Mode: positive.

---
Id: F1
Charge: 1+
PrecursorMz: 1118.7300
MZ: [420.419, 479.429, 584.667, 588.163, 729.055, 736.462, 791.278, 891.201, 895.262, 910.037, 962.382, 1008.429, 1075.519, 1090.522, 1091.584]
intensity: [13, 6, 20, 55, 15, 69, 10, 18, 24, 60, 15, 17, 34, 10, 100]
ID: Best ion formula, uncertain: C60H96N9O11+. Another ion of the same compound would help confirm this. Some main peaks are unassigned, so the spectrum may be mixed. Retention 45.8 min. Energy setting: 35.

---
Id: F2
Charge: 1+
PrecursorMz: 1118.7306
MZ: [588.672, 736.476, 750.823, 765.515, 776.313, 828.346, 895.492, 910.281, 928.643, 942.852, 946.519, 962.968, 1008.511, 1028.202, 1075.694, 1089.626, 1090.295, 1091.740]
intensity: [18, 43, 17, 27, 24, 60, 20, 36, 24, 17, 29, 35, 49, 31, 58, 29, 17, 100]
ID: Best ion formula, uncertain: C60H96N9O11+. Another ion of the same compound would help confirm this. Some main peaks are unassigned, so the spectrum may be mixed. Retention 45.8 min. Energy setting: 35.

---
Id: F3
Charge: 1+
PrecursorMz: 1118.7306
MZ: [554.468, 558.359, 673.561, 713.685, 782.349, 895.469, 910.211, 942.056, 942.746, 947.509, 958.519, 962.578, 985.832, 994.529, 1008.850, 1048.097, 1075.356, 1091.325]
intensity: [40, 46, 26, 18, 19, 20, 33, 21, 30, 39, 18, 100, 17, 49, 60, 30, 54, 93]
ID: Best ion formula, uncertain: C60H96N9O11+. Another ion of the same compound would help confirm this. Some main peaks are unassigned, so the spectrum may be mixed. Retention 45.8 min. Energy setting: 35.

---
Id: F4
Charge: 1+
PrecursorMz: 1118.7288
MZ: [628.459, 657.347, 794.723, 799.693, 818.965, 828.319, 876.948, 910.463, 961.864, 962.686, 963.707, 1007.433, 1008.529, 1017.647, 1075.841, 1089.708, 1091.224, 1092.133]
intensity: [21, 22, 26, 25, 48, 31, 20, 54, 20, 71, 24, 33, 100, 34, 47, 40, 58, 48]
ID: Best ion formula, uncertain: C60H96N9O11+. Another ion of the same compound would help confirm this. Some main peaks are unassigned, so the spectrum may be mixed. Retention 45.9 min. Energy setting: 35.

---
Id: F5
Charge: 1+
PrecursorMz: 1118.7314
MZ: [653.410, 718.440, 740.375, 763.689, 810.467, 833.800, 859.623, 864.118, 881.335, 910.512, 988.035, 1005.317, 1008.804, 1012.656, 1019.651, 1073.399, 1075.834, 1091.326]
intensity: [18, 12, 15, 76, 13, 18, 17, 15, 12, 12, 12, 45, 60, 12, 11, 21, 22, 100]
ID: Best ion formula, uncertain: C60H96N9O11+. Another ion of the same compound would help confirm this. Some main peaks are unassigned, so the spectrum may be mixed. Retention 45.9 min. Energy setting: 35.

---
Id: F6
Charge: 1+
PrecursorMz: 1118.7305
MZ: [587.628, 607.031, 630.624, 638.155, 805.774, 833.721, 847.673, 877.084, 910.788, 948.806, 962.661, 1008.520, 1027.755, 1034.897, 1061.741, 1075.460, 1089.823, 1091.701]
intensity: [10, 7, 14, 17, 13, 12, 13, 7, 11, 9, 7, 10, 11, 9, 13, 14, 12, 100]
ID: Best ion formula, uncertain: C60H96N9O11+. Another ion of the same compound would help confirm this. Retention 45.9 min. Energy setting: 35.

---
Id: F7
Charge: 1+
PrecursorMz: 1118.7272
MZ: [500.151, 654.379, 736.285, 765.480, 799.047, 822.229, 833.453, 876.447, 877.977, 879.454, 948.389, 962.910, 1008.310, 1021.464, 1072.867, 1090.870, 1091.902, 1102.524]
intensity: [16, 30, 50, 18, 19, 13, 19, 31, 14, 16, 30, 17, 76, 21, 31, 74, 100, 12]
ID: Best ion formula, uncertain: C60H96N9O11+. Another ion of the same compound would help confirm this. Some main peaks are unassigned, so the spectrum may be mixed. Retention 46.0 min. Energy setting: 35.

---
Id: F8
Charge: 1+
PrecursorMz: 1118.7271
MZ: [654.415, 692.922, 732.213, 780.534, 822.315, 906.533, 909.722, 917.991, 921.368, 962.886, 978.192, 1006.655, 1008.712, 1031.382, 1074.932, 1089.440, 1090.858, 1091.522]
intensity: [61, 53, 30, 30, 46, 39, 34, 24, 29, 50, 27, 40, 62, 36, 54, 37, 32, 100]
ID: Best ion formula, uncertain: C60H96N9O11+. Another ion of the same compound would help confirm this. Some main peaks are unassigned, so the spectrum may be mixed. Retention 46.0 min. Energy setting: 35.

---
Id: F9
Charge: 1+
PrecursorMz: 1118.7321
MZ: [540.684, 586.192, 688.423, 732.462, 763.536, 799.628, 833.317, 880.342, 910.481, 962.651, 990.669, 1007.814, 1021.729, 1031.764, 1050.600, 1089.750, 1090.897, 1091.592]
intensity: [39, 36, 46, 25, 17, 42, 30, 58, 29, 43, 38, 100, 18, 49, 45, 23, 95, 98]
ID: Best ion formula, uncertain: C60H96N9O11+. Another ion of the same compound would help confirm this. Some main peaks are unassigned, so the spectrum may be mixed. Retention 46.0 min. Energy setting: 35.

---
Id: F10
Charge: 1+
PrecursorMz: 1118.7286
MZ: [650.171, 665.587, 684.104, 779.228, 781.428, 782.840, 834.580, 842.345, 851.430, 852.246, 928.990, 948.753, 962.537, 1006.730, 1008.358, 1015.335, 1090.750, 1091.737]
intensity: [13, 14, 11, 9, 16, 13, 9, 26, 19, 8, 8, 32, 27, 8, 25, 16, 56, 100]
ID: Best ion formula, uncertain: C60H96N9O11+. Another ion of the same compound would help confirm this. Some main peaks are unassigned, so the spectrum may be mixed. Retention 46.1 min. Energy setting: 35.

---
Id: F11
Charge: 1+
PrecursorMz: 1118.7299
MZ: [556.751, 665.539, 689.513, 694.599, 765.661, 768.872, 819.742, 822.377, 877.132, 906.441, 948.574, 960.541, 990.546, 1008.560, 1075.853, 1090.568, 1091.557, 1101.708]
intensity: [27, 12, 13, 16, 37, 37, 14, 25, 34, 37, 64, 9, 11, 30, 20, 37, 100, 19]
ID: Best ion formula, uncertain: C60H96N9O11+. Another ion of the same compound would help confirm this. Some main peaks are unassigned, so the spectrum may be mixed. Retention 46.1 min. Energy setting: 35.

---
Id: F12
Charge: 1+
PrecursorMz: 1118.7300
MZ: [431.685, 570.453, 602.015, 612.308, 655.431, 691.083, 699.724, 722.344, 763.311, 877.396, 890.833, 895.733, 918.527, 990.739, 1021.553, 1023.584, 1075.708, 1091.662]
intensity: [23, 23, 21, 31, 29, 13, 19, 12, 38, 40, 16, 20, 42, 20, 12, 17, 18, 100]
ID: Best ion formula, uncertain: C60H96N9O11+. Another ion of the same compound would help confirm this. Some main peaks are unassigned, so the spectrum may be mixed. Retention 46.1 min. Energy setting: 35.

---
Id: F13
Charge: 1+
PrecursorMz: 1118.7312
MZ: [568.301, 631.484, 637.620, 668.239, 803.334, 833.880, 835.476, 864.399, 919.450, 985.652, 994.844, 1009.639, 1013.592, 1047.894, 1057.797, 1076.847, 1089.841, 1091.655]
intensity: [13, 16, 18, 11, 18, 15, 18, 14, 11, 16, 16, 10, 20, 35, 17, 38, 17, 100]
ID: Best ion formula, uncertain: C60H96N9O11+. Another ion of the same compound would help confirm this. Some main peaks are unassigned, so the spectrum may be mixed. Retention 46.2 min. Energy setting: 35.

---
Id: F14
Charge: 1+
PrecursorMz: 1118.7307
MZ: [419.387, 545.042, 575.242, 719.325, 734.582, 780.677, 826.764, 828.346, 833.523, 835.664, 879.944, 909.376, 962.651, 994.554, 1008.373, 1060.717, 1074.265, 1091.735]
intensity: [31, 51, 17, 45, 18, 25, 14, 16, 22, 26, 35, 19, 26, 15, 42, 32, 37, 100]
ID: Best ion formula, uncertain: C60H96N9O11+. Another ion of the same compound would help confirm this. Some main peaks are unassigned, so the spectrum may be mixed. Retention 46.2 min. Energy setting: 35.

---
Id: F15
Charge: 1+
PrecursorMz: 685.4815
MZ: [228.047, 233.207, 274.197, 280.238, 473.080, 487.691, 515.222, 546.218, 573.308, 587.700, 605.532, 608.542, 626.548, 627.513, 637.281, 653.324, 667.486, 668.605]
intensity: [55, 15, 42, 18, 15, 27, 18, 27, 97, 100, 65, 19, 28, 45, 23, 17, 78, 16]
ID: Best ion formula, uncertain: C38H70O8P+. A better scan would help confirm this. Some main peaks are unassigned, so the spectrum may be mixed. Retention 46.2 min. Energy setting: 35.

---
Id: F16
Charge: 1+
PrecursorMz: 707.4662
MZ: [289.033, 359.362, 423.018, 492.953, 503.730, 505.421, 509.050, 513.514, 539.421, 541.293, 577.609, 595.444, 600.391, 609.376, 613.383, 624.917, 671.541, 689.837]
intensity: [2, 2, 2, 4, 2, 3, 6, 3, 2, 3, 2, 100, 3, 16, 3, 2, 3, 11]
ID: A weak lead: PA 35:3, C38H69O8P, [M+Na]+. Another ion of the same compound would help confirm this. Retention 46.3 min. Energy setting: 35.

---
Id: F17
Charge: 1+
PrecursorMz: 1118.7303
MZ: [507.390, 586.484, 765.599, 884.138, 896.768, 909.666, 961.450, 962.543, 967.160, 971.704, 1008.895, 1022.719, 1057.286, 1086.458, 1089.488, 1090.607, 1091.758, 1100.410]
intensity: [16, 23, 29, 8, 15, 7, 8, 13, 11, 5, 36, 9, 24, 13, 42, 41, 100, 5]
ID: Best ion formula, uncertain: C60H96N9O11+. Another ion of the same compound would help confirm this. Some main peaks are unassigned, so the spectrum may be mixed. Retention 46.3 min. Energy setting: 35.

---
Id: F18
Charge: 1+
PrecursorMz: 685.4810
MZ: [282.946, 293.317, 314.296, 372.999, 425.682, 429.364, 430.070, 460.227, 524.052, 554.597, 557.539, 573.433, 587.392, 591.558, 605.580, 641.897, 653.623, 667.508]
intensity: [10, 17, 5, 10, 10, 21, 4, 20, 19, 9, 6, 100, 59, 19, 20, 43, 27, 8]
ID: Best ion formula, uncertain: C38H70O8P+. A better scan would help confirm this. Some main peaks are unassigned, so the spectrum may be mixed. Retention 46.3 min. Energy setting: 35.

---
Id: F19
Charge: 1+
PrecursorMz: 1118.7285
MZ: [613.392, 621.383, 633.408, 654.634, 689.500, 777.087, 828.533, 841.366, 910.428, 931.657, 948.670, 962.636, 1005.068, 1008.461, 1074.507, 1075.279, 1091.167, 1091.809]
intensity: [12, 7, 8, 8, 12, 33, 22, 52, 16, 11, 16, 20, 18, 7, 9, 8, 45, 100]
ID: Best ion formula, uncertain: C60H96N9O11+. Another ion of the same compound would help confirm this. Some main peaks are unassigned, so the spectrum may be mixed. Retention 46.3 min. Energy setting: 35.

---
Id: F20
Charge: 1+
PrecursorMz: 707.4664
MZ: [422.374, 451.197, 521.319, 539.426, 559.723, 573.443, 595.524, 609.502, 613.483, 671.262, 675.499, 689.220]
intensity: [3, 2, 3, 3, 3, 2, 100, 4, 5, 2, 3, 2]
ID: Best ion formula, uncertain: C38H69NaO8P+. Another ion of the same compound would help confirm this. Some main peaks are unassigned, so the spectrum may be mixed. Retention 46.3 min. Energy setting: 35.

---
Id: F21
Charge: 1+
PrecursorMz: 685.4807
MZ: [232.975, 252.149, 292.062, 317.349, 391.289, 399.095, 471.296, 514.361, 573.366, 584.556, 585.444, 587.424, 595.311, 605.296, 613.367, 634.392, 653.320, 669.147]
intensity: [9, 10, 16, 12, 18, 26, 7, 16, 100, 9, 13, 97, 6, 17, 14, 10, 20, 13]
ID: Best ion formula, uncertain: C38H70O8P+. A better scan would help confirm this. Some main peaks are unassigned, so the spectrum may be mixed. Retention 46.3 min. Energy setting: 35.

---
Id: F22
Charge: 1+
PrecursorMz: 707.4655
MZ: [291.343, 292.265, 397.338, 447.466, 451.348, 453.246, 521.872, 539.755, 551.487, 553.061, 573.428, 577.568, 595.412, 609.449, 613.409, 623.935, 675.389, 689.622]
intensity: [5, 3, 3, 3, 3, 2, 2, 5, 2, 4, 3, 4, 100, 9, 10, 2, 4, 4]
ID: A weak lead: PA 35:3, C38H69O8P, [M+Na]+. Another ion of the same compound would help confirm this. Retention 46.3 min. Energy setting: 35.

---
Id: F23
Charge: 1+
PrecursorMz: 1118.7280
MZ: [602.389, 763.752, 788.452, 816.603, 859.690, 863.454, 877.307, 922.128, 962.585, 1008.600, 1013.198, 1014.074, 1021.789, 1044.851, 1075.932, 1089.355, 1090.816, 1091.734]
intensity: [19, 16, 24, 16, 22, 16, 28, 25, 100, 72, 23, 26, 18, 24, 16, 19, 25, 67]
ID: Best ion formula, uncertain: C60H96N9O11+. Another ion of the same compound would help confirm this. Some main peaks are unassigned, so the spectrum may be mixed. Retention 46.3 min. Energy setting: 35.

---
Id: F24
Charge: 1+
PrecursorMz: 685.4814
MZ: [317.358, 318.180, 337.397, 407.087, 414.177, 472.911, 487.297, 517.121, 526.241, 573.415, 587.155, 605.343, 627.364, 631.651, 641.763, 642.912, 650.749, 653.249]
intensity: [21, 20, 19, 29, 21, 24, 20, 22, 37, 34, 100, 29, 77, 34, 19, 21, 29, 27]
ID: Best ion formula, uncertain: C38H70O8P+. A better scan would help confirm this. Some main peaks are unassigned, so the spectrum may be mixed. Retention 46.3 min. Energy setting: 35.

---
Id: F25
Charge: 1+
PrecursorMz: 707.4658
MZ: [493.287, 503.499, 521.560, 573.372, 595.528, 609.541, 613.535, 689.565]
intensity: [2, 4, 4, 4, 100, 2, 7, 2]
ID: Best ion formula, uncertain: C38H69NaO8P+. Another ion of the same compound would help confirm this. Some main peaks are unassigned, so the spectrum may be mixed. Retention 46.4 min. Energy setting: 35.

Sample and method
Species named by the depositors: Brassica oleracea var. capitata
Mass spectrometer: LTQ-FT (Thermo Fisher Scientific)
Sample: organism: Brassica oleracea var. capitata; tissue: leaf; cultivar: K7-705
Study: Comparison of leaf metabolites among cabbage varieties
